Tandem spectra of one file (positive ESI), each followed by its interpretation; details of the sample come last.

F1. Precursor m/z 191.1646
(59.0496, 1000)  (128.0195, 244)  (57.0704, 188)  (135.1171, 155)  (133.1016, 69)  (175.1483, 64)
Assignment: Likely formula C10H22O3 ([M+H]+, ion C10H23O3+). Estimated probability 0.86. Observed at 220 s.
Candidates for C10H22O3 [M+H]+, with the chance of each: 1-(1-butoxypropan-2-yloxy)propan-2-ol, CCCCOCC(C)OCC(C)O, p=0.17; not listed, p=0.83

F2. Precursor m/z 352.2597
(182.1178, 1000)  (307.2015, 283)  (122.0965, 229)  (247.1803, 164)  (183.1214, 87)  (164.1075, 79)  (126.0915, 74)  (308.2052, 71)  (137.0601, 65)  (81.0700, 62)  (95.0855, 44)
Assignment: Losses from the precursor: C2H7N to 307.2015. Tentative composition C19H34N3O3+. Estimated probability 0.82. Observed at 221 s.

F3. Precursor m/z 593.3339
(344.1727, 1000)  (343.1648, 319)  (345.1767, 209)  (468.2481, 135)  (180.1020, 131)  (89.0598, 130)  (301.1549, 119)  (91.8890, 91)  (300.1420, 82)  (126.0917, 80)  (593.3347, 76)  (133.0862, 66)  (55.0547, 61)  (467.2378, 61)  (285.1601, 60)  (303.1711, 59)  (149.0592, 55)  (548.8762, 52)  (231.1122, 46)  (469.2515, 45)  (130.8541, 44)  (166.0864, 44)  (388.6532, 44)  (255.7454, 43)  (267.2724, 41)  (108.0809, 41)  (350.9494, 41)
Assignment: Likely formula C33H44N4O6 ([M+H]+, ion C33H45N4O6+). Estimated probability 0.88. Observed at 222 s.
Candidates for C33H44N4O6 [M+H]+, with the chance of each: Urobilinogen, CCC1=C(C)C(Cc2[nH]c(Cc3[nH]c(CC4NC(=O)C(C)=C4CC)c(C)c3CCC(=O)O)c(CCC(=O)O)c2C)NC1=O, p=0.46; not listed, p=0.54

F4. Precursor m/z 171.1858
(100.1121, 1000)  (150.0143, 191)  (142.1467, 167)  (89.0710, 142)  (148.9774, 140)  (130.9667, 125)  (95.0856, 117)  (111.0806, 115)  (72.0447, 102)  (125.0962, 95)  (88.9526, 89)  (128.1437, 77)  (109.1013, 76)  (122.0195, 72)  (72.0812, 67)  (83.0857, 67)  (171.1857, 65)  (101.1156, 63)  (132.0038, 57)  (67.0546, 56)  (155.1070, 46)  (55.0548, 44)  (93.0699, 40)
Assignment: Likely formula C10H22N2 ([M+H]+, ion C10H23N2+). Estimated probability 0.83. Observed at 217 s.

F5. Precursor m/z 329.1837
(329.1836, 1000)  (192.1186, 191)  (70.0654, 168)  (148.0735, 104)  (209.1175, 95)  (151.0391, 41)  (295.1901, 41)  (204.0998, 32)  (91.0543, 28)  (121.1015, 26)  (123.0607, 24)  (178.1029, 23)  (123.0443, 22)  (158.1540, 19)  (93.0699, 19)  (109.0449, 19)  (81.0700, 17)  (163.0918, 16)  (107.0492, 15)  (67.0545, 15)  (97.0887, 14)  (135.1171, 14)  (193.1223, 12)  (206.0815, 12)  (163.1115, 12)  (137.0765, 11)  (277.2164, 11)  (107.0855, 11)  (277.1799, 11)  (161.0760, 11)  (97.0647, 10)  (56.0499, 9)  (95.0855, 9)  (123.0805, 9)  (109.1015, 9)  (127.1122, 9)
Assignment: Tentative composition C17H26N2NaO3+. This scan alone may not settle the call. Estimated probability 0.71. Observed at 220 s.

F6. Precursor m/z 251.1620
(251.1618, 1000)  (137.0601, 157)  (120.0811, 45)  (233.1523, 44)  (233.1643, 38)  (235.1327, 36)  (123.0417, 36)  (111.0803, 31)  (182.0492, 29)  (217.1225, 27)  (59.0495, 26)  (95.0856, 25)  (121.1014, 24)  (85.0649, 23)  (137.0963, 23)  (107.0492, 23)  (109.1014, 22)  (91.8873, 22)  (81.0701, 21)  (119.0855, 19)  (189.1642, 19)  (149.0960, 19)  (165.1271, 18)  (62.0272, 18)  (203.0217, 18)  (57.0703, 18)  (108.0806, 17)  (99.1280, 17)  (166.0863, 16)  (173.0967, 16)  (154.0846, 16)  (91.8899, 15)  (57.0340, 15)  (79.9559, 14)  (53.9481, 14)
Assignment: Losses from the precursor: H2O to 233.1523. Low-mass fragments fit 111.0803 C7H11O+, 109.1014 C8H13+, 95.0856 C7H11+, 85.0649 C5H9O+, 59.0495 C3H7O+. Formula: undetermined. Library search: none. Observed at 221 s.

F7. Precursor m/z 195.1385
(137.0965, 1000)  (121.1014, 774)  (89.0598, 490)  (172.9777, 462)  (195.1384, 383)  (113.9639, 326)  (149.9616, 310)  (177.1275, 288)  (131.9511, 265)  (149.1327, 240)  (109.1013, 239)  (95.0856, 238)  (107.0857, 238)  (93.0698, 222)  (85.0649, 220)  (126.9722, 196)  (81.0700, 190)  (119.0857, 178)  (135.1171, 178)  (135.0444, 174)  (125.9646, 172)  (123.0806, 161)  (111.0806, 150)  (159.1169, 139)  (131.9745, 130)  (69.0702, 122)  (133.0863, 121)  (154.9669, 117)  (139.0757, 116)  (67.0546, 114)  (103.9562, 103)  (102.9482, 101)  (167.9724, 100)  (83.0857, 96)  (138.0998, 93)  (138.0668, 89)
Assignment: Losses from the precursor: H2O to 177.1275, 2 H2O to 159.1169, CH2O2 to 149.1327, C2H4O2 to 135.1171. Likely formula C12H18O2 ([M+H]+, ion C12H19O2+). Estimated probability 0.83. Observed at 216 s.

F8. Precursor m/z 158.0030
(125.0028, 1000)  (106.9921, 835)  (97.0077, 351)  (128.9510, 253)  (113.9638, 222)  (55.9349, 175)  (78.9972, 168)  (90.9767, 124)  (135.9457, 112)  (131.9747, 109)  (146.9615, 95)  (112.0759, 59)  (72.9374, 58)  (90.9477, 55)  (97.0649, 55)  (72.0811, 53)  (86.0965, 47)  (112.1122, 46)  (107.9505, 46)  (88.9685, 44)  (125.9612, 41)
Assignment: Formula: undetermined. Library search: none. Observed at 215 s.

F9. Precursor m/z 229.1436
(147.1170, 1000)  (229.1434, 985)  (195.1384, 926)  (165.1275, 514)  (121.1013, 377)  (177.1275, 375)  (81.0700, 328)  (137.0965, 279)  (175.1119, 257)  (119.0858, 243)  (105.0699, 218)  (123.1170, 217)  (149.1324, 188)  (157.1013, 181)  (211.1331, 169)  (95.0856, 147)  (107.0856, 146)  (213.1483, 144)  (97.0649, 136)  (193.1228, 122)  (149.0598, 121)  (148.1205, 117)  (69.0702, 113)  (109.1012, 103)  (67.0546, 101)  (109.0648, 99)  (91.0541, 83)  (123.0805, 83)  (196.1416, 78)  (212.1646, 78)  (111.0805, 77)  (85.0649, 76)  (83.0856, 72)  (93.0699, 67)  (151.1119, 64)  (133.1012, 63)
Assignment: Losses from the precursor: H2O to 211.1331, 2 H2O to 193.1228, 3 H2O to 175.1119, CH2O2 + H2O to 165.1275. Tentatively the lipid FA 12:2;O2 (C12H20O4, [M+H]+). Estimated probability 0.65. Observed at 220 s.

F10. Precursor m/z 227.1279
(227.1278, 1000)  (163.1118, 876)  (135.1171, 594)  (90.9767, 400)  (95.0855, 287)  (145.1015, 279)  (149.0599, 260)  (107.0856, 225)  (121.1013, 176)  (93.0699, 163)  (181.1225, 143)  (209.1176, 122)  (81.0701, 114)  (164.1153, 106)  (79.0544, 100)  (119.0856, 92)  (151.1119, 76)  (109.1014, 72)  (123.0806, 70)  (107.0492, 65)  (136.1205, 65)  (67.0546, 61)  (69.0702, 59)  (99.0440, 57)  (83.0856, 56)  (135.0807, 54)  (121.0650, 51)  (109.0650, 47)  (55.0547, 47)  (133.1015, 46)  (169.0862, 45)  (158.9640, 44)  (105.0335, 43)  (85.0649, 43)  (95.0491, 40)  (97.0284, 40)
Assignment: Losses from the precursor: H2O to 209.1176, CH2O2 to 181.1225, CH2O2 + H2O to 163.1118, C5H8O4 to 95.0855. Likely formula C12H18O4 ([M+H]+, ion C12H19O4+). Estimated probability 0.89. Observed at 213 s.

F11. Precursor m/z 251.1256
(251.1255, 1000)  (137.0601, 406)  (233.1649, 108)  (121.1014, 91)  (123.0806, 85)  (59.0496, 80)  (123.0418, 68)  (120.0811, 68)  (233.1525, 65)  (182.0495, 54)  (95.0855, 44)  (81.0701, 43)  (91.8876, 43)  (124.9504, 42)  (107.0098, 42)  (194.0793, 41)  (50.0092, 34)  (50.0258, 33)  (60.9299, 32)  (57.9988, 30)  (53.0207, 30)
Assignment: Low-mass fragments fit 123.0806 C8H11O+, 121.1014 C9H13+, 120.0811 C8H10N+, 95.0855 C7H11+, 59.0496 C3H7O+. Formula: undetermined. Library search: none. Observed at 221 s.

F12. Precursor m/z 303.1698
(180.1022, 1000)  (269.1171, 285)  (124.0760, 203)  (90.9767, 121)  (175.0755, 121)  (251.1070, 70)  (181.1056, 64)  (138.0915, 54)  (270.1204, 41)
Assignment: Tentative composition C17H23N2O3+. This scan alone may not settle the call. Estimated probability 0.71. Observed at 219 s.

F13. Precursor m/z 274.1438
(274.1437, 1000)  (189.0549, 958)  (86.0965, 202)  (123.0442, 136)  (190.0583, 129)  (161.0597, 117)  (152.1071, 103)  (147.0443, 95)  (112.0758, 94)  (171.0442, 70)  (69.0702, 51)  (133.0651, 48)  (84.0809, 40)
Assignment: Tentatively O=C(C=CC=Cc1ccc(O)c(O)c1)N1CCCCC1 (C16H19NO3, [M+H]+). Estimated probability 0.66. Observed at 218 s.
Candidates for C16H19NO3 [M+H]+, with the chance of each: O=C(C=CC=Cc1ccc(O)c(O)c1)N1CCCCC1, p=0.66; not listed, p=0.34

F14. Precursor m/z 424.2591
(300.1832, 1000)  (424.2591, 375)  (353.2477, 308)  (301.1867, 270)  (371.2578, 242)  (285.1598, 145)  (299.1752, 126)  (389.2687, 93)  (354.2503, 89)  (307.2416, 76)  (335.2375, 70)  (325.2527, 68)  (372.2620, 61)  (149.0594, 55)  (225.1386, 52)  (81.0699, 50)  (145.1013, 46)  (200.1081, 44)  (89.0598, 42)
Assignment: Likely formula C25H33N3O3 ([M+H]+, ion C25H34N3O3+). This scan alone may not settle the call. Estimated probability 0.71. Observed at 219 s.

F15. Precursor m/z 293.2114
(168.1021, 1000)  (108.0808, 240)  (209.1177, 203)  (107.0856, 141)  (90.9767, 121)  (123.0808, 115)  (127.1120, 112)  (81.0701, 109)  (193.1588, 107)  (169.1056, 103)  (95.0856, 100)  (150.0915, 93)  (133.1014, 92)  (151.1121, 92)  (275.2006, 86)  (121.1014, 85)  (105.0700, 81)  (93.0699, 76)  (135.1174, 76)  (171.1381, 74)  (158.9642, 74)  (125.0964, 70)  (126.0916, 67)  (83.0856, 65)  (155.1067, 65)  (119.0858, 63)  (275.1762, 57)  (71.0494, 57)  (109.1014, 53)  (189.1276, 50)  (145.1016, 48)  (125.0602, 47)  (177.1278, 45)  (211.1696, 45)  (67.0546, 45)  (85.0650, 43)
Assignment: Likely formula C18H28O3 ([M+H]+, ion C18H29O3+). Much of the strong signal is not assigned to this ion. Observed at 214 s.

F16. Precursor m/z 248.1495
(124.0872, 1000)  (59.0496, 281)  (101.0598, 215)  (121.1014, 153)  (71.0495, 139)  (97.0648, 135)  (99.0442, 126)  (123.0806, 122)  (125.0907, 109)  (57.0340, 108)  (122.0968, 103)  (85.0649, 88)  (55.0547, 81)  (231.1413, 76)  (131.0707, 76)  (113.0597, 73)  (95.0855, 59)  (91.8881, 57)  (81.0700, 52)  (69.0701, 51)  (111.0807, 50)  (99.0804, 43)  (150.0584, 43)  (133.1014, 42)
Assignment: Likely formula C11H18O5 ([M+NH4]+, ion C11H22NO5+). This scan alone may not settle the call. Estimated probability 0.84. Observed at 218 s.
